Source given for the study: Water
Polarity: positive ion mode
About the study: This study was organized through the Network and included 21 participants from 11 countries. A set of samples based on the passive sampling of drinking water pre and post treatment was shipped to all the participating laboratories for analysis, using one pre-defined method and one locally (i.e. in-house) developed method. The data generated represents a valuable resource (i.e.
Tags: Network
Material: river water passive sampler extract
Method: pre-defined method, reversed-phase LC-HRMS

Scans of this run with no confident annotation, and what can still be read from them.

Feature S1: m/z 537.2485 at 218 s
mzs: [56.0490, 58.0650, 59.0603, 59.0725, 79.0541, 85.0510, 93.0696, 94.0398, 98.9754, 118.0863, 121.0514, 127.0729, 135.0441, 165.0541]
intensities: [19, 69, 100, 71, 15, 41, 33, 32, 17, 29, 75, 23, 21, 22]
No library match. No confident formula. Fragments with one fitting formula: 118.0863 C5H12NO2+, 94.0398 C4H4N3+, 93.0696 C7H9+, 79.0541 C6H7+, 59.0603 C2H7N2+, 58.0650 C3H8N+.

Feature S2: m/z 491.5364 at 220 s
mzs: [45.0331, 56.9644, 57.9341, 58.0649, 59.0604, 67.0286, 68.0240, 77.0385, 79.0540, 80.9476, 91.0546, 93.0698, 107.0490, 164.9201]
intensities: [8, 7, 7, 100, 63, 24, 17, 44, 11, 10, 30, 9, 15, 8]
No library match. No confident formula. Fragments with one fitting formula: 107.0490 C7H7O+, 93.0698 C7H9+, 91.0546 C7H7+, 79.0540 C6H7+, 77.0385 C6H5+, 68.0240 C2H2N3+, 59.0604 C2H7N2+, 58.0649 C3H8N+, 45.0331 C2H5O+. Often a marker: 91.0546 (benzyl or tropylium); isomers are possible.

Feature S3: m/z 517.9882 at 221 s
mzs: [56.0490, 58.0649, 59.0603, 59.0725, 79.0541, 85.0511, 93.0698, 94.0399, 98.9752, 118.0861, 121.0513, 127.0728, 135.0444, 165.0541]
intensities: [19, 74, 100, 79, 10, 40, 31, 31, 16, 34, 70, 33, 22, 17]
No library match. No confident formula. Fragments with one fitting formula: 118.0861 C5H12NO2+, 94.0399 C4H4N3+, 93.0698 C7H9+, 79.0541 C6H7+, 59.0603 C2H7N2+, 58.0649 C3H8N+.
